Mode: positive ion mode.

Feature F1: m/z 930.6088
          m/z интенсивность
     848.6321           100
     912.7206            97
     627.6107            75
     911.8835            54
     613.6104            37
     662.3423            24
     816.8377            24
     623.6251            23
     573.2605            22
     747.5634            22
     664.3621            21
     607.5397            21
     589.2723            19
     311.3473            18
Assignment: Ion formula probably C49H89NO13P+. tR 18.4 min.

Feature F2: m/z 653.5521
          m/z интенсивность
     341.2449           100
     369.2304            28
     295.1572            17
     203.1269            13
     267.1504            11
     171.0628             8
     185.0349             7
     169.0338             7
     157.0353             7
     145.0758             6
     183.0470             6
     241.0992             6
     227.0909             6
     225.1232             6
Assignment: Composition C43H73O4+; not identified further. This scan alone may not settle the call. tR 18.4 min.

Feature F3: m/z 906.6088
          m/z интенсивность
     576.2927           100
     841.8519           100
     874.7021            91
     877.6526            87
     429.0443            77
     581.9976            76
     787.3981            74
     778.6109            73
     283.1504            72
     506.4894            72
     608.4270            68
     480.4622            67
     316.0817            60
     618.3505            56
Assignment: Ion formula probably C47H89NO13P+. tR 18.6 min.

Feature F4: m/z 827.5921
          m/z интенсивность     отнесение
     642.6052           100  C39H80NO5+
     654.5385            26
     769.5628            18 C43H80NO8P+•
     572.6038            18
     526.0004            13
     628.6218            13
     740.3690            11
     653.5831            11 C39H77N2O5+
     641.5775            10 C38H78N2O3P+
     810.6401            10
     570.8608            10
     571.7111             9
     671.3034             8
     643.4327             7
Assignment: Ion formula probably C45H84N2O9P+. Another ion of the same compound would help confirm this. (p = 0.79). tR 19.0 min.

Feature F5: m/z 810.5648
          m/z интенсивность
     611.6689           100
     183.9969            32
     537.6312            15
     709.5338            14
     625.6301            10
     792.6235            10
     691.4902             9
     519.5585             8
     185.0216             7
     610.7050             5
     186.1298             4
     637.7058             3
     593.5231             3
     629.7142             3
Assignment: Ion formula probably C45H81NO9P+. This scan alone may not settle the call. Much of the strong signal is not assigned to this ion. tR 19.0 min.

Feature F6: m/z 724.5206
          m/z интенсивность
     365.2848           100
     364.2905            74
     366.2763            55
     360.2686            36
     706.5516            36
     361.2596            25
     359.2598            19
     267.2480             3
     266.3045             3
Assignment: Ion formula probably C41H73NO7P+. What was isolated is the M+2 isotope of that ion. (p = 0.81). tR 19.4 min.

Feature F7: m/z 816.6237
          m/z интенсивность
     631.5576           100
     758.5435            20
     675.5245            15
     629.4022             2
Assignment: Ion formula probably C44H87N3O8P+. Another ion of the same compound would help confirm this. (p = 0.60). tR 19.4 min.

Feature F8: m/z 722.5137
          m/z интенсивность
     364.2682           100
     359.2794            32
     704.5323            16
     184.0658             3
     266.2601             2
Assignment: Composition C41H73NO7P+; not identified further. This scan alone may not settle the call. tR 19.4 min.

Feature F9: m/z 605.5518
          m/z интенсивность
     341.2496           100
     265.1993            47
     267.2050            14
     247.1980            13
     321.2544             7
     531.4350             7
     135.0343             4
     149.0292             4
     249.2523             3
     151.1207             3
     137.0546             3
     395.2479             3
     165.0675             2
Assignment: Composition C39H73O4+; not identified further. This scan alone may not settle the call. Much of the strong signal is not assigned to this ion. tR 19.7 min.

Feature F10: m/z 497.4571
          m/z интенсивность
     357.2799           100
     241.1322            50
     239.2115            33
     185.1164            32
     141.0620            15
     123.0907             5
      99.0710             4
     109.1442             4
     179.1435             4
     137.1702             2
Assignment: Ion formula probably C31H61O4+. This scan alone may not settle the call. Much of the strong signal is not assigned to this ion. tR 19.8 min.

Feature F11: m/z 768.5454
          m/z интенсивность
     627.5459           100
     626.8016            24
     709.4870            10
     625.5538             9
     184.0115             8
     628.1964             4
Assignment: Ion formula probably C43H77NO8P+. What was isolated is the M+2 isotope of that ion. tR 19.9 min.

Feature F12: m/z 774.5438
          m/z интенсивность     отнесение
     390.2703           100
     385.2613            36
     184.0163            13   C7H7NO3P+
     756.5333            12 C45H75NO6P+ (H2O lost)
     185.0158             3
     633.4832             3
Assignment: Tentatively the lipid PE 40:6 (C45H78NO8P, [M+H-H2O]+). This scan alone may not settle the call. (p = 0.61). tR 20.2 min.

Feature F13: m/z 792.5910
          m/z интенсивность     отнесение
     184.0033           100
     651.5310            27
     607.5844            13    C43H75O+
     526.3168             9
     612.5765             8
     552.3840             5 C31H55NO5P+
     264.2565             4
     606.7222             3
     506.3378             2
Assignment: Tentatively the lipid PC 38:4 (C46H84NO8P, [M+H-H2O]+). This scan alone may not settle the call. (p = 0.67). tR 20.2 min.

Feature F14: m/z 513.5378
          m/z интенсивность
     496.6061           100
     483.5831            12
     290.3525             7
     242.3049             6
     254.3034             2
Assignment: Likely inorganic or metal-containing ion. (p = 0.65). tR 20.2 min.

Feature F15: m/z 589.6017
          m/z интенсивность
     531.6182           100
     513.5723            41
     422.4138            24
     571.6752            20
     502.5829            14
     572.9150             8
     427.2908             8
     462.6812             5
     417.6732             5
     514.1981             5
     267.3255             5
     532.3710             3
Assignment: Likely inorganic or metal-containing ion. (p = 0.65). tR 20.3 min.

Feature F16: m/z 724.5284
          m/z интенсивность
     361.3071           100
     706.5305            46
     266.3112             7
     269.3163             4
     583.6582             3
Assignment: Ion formula probably C41H75NO7P+. This scan alone may not settle the call. tR 20.6 min.

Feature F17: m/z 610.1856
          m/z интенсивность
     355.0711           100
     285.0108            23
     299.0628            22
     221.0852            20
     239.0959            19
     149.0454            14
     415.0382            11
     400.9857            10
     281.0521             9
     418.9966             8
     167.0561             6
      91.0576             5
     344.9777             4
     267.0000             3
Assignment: Likely siloxane background ion. (p = 0.95). tR 20.8 min.

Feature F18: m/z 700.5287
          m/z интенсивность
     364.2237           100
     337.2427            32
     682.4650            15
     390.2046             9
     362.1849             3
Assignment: Composition C39H75NO7P+; not identified further. This scan alone may not settle the call. tR 21.0 min.

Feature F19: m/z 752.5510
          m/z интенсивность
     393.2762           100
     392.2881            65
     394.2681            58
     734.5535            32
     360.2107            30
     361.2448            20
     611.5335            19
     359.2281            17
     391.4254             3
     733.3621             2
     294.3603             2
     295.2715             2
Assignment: Likely the lipid PE O-38:6 (C43H76NO7P, [M+H]+). What was isolated is the M+2 isotope of that ion. (p = 0.86). tR 21.3 min.

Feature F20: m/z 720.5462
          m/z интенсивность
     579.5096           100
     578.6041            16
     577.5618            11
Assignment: Ion formula probably C39H77NO8P+. What was isolated is the M+2 isotope of that ion. tR 21.3 min.

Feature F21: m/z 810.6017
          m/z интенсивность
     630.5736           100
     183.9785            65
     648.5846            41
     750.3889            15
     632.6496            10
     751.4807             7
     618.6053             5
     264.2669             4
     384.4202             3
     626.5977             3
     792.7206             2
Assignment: Likely the lipid PC 38:4 (C46H84NO8P, [M+H]+). (p = 0.71). tR 21.4 min.

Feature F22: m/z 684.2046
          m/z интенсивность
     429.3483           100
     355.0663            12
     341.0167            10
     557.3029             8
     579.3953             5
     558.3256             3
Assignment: Likely siloxane background ion. This scan alone may not settle the call. (p = 0.93). tR 21.9 min.

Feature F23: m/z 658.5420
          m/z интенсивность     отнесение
     313.2379           100   C18H33O4+
     641.4694            45
     311.1859            12   C17H27O5+
     385.2455             8
     293.1750             8   C17H25O4+
     623.4970             8
Assignment: Ion formula probably C41H72NO5+. (p = 0.73). tR 22.0 min.

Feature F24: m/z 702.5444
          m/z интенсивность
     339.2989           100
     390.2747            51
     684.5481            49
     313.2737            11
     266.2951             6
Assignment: Ion formula probably C39H77NO7P+. This scan alone may not settle the call. Much of the strong signal is not assigned to this ion. tR 22.1 min.

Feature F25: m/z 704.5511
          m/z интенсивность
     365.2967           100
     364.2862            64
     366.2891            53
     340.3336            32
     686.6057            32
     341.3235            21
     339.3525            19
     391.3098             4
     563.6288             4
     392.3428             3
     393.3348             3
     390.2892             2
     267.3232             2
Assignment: Ion formula probably C39H77NO7P+. Likely class: Glycerophospholipids. What was isolated is the M+2 isotope of that ion. (p = 0.88). tR 22.1 min.

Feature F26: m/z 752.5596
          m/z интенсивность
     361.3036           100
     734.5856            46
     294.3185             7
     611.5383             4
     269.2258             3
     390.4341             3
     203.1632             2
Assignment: Ion formula probably C43H79NO7P+. Likely class: Glycerophospholipids. (p = 0.61). tR 22.2 min.

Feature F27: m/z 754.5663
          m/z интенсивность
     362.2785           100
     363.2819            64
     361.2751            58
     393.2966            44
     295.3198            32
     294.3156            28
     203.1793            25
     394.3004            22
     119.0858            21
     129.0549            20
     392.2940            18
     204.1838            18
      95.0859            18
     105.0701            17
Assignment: Small ions: 129.0549 C6H9O3+, 119.0858 C9H11+, 105.0701 C8H9+, 95.0859 C7H11+. tR 22.2 min.

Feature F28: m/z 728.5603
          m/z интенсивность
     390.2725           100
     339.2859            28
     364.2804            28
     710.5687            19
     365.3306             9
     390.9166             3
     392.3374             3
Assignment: Ion formula probably C41H79NO7P+. This scan alone may not settle the call. Much of the strong signal is not assigned to this ion. tR 22.3 min.

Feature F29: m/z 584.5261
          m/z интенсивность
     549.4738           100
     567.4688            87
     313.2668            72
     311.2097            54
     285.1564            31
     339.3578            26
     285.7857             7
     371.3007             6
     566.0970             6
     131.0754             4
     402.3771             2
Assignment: Ion formula probably C35H70NO5+. tR 22.4 min.

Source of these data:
Source: Homo sapiens
Mass spectrometer: LTQ Orbitrap Velos
Preparation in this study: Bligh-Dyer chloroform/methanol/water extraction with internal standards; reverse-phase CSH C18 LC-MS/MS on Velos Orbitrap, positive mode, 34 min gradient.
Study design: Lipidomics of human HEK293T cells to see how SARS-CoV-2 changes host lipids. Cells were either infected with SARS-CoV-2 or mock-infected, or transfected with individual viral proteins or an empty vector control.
Sample: strain: HEK293T-ACE2; material: cells; treatment: mock infection
Title: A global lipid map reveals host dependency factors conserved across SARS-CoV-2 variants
